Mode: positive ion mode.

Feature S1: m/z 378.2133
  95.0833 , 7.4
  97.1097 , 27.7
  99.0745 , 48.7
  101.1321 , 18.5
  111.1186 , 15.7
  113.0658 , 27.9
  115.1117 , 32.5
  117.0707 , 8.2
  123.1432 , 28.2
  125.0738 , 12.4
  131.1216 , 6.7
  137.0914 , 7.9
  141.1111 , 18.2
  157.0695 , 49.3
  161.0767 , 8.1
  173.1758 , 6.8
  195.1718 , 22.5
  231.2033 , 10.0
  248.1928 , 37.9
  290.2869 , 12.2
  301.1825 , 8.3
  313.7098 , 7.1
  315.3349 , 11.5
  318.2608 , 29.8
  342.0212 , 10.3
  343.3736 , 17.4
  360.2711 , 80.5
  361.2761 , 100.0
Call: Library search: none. No confident formula. By mass alone: 173.1758 C8H21N4+, 117.0707 C9H9+, 101.1321 C7H17+. Retention time: 14.2 min.

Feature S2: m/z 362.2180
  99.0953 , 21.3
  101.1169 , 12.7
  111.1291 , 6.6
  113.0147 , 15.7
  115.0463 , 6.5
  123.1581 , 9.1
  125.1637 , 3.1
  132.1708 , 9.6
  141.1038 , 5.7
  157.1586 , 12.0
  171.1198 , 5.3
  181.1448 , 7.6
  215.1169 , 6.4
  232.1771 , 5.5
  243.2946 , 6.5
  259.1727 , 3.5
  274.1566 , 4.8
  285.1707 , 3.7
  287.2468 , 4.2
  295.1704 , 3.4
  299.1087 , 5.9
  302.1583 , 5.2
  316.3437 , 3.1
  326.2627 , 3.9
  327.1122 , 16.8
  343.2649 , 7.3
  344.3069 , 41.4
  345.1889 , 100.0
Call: The ion is C17H32NO7+. A better scan would help confirm this. Retention time: 14.2 min.

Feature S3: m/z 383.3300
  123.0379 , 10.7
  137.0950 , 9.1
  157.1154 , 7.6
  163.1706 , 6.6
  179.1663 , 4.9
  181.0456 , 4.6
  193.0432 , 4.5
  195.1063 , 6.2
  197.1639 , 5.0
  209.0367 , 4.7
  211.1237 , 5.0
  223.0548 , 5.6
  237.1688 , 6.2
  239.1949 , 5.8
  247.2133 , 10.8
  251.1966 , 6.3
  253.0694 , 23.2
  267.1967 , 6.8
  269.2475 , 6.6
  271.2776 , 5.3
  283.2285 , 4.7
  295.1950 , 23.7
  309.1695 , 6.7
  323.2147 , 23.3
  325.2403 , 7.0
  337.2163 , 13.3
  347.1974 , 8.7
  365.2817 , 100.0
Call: Best ion formula, uncertain: C27H43O+. A better scan would help confirm this. Retention time: 14.3 min.

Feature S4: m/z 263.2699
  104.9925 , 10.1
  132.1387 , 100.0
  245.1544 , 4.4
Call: Best ion formula, uncertain: C14H35N2O2+. (p = 0.74). Retention time: 14.3 min.
Peak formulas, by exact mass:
- 132.1387 C7H18NO+

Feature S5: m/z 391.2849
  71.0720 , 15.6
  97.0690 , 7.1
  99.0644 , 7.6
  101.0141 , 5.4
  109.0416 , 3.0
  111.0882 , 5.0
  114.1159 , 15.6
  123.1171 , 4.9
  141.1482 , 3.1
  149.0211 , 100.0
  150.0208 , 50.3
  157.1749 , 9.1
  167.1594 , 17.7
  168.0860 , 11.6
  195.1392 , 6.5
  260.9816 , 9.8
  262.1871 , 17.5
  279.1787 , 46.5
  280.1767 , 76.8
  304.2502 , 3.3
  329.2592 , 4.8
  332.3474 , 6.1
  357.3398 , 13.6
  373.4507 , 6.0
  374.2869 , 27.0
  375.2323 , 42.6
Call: Best ion formula, uncertain: C24H39O4+. Much of the strong signal is not assigned to this ion. Retention time: 14.2 min.

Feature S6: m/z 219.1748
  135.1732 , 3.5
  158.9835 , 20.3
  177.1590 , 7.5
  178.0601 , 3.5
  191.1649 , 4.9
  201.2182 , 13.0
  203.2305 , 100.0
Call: Best ion formula, uncertain: C15H23O+. A better scan would help confirm this. Much of the strong signal is not assigned to this ion. Retention time: 14.4 min.

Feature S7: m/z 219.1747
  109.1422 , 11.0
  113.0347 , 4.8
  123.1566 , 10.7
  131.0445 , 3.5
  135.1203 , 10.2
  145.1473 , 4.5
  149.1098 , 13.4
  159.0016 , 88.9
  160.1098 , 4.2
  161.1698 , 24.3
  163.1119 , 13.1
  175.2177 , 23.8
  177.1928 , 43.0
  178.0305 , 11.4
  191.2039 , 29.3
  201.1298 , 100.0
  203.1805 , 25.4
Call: Best ion formula, uncertain: C15H23O+. A better scan would help confirm this. Much of the strong signal is not assigned to this ion. Retention time: 14.7 min.

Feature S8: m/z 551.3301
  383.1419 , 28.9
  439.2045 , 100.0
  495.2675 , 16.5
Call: [M+H]+ of C34H47O4P; best candidate, uncertain: bis(2,4-ditert-butylphenyl) phenyl phosphate, CC(C)(C)c1ccc(OP(=O)(Oc2ccccc2)Oc2ccc(C(C)(C)C)cc2C(C)(C)C)c(C(C)(C)C)c1. Likely class: Organic phosphoric acids and derivatives. (p = 0.55). Retention time: 15.1 min.
Peak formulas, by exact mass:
- 495.2675 C30H40O4P+
- 439.2045 C26H32O4P+
- 383.1419 C22H24O4P+
Chance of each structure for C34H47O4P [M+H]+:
- bis(2,4-ditert-butylphenyl) phenyl phosphate, CC(C)(C)c1ccc(OP(=O)(Oc2ccccc2)Oc2ccc(C(C)(C)C)cc2C(C)(C)C)c(C(C)(C)C)c1 (0.55)
- something else (0.45)

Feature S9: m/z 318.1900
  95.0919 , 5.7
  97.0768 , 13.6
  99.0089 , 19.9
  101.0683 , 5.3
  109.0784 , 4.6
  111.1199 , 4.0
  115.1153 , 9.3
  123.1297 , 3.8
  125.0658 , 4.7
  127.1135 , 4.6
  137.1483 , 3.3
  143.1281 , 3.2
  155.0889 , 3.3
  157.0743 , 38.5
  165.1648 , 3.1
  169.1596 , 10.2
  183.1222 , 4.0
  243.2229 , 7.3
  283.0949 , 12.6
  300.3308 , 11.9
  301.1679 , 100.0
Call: Best ion formula, uncertain: C15H28NO6+. A better scan would help confirm this. Retention time: 14.3 min.

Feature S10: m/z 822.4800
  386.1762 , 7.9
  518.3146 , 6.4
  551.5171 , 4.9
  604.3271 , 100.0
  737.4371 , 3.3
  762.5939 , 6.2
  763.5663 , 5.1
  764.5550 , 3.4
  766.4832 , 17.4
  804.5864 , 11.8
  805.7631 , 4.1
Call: [M+K]+ of C48H69N3O6; a weak lead is Irganox 3114, CC(C)(C)c1cc(Cn2c(=O)n(Cc3cc(C(C)(C)C)c(O)c(C(C)(C)C)c3)c(=O)n(Cc3cc(C(C)(C)C)c(O)c(C(C)(C)C)c3)c2=O)cc(C(C)(C)C)c1O or something close to it. This ion alone may not settle the call. (p = 0.52). Retention time: 14.4 min.
Peak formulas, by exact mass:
- 604.3271 C34H49KN2O5+•
- 518.3146 C30H45KN3O2+
- 386.1762 C25H24NO3+

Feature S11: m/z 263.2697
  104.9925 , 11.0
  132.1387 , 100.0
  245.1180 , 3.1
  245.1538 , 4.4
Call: Best ion formula, uncertain: C14H35N2O2+. (p = 0.74). Retention time: 14.9 min.
Peak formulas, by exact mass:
- 132.1387 C7H18NO+

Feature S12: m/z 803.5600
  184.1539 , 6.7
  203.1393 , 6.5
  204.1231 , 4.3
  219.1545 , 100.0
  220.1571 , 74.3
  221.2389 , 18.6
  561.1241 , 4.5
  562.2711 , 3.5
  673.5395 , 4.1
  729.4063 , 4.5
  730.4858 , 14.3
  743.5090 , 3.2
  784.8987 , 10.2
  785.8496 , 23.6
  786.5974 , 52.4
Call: Best ion formula, uncertain: C48H73N4O6+. What was isolated is the M+2 isotope of that ion. Retention time: 14.4 min.

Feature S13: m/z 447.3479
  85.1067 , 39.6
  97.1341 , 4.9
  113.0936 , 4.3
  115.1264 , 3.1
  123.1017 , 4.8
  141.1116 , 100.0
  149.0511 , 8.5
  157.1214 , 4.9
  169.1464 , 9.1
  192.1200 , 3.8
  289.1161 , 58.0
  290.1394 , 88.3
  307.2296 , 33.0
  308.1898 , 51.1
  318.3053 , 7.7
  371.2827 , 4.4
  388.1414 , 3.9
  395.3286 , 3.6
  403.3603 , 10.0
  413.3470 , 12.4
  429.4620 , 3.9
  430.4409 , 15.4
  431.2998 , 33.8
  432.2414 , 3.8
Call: Best ion formula, uncertain: C28H47O4+. A better scan would help confirm this. Much of the strong signal is not assigned to this ion. Retention time: 15.2 min.

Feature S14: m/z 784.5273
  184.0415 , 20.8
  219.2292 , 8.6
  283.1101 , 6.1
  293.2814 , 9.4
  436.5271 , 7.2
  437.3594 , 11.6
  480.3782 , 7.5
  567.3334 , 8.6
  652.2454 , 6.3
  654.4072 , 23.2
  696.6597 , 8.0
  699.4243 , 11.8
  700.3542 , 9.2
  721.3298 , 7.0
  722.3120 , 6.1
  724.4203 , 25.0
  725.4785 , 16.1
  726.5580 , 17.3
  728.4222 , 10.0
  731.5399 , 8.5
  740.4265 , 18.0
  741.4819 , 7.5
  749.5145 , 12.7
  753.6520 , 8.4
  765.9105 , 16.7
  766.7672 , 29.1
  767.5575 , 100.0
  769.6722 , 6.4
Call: Best ion formula, uncertain: C46H75NO7P+. A better scan would help confirm this. Retention time: 14.5 min.

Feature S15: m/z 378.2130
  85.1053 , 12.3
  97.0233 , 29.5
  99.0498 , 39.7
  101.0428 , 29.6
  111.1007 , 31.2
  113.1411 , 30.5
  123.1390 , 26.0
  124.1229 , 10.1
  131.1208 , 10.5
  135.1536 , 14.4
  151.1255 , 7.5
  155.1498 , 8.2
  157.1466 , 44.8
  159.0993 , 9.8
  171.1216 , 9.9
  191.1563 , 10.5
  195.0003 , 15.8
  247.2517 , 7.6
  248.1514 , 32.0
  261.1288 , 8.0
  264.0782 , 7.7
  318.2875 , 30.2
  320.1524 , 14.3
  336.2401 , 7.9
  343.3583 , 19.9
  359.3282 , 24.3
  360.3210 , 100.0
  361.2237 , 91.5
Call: Best ion formula, uncertain: C17H32NO8+. A better scan would help confirm this. Much of the strong signal is not assigned to this ion. Retention time: 13.8 min.

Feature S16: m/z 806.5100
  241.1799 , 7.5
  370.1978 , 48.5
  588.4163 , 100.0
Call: Ion C48H69N3NaO6+, likely [M+Na]+ of C48H69N3O6; structure open. Likely class: Benzene and substituted derivatives. A better scan would help confirm this. (p = 0.75). Retention time: 14.4 min.
Peak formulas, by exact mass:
- 241.1799 C14H25O3+
Chance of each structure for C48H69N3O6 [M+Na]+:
- Irganox 3114, CC(C)(C)c1cc(Cn2c(=O)n(Cc3cc(C(C)(C)C)c(O)c(C(C)(C)C)c3)c(=O)n(Cc3cc(C(C)(C)C)c(O)c(C(C)(C)C)c3)c2=O)cc(C(C)(C)C)c1O (0.30)
- something else (0.70)

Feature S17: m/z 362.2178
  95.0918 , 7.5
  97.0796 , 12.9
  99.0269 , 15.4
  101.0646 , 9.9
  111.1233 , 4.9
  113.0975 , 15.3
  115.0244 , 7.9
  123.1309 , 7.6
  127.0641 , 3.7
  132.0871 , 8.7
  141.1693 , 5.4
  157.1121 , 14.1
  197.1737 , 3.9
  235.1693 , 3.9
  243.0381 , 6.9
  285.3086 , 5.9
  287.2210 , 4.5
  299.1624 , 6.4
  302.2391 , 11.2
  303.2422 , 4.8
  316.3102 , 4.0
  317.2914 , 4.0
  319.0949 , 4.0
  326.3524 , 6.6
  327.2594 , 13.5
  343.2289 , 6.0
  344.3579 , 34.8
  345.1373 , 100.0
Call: The ion is C17H32NO7+. A better scan would help confirm this. Much of the strong signal is not assigned to this ion. Retention time: 15.2 min.

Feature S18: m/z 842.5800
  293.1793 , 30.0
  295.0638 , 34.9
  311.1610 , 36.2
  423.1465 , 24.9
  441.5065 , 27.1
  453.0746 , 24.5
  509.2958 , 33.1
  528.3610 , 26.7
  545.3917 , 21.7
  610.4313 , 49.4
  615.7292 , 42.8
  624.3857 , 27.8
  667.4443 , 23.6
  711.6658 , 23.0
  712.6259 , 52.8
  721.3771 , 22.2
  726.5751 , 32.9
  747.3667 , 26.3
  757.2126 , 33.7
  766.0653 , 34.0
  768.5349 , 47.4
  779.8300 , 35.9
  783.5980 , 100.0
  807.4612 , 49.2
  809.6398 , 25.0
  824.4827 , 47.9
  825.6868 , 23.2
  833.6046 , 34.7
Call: Best ion formula, uncertain: C50H76N5O6+. This ion alone may not settle the call. Retention time: 14.4 min.

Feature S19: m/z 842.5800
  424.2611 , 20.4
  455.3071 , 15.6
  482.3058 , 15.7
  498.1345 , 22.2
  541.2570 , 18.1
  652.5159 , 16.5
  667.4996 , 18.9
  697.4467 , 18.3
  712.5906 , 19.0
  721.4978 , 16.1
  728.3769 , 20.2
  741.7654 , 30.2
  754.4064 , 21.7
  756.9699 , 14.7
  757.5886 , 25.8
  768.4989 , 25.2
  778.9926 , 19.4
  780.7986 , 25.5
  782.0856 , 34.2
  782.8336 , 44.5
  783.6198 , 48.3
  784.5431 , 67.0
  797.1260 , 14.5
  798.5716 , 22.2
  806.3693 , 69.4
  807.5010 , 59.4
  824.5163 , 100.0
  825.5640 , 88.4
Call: Best ion formula, uncertain: C50H76N5O6+. This ion alone may not settle the call. Retention time: 14.7 min.

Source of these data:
Species: Homo sapiens
Acquired on: LTQ Velos ETD
Material: blood plasma
Method: LC-MS/MS lipidomics, positive mode
Dataset: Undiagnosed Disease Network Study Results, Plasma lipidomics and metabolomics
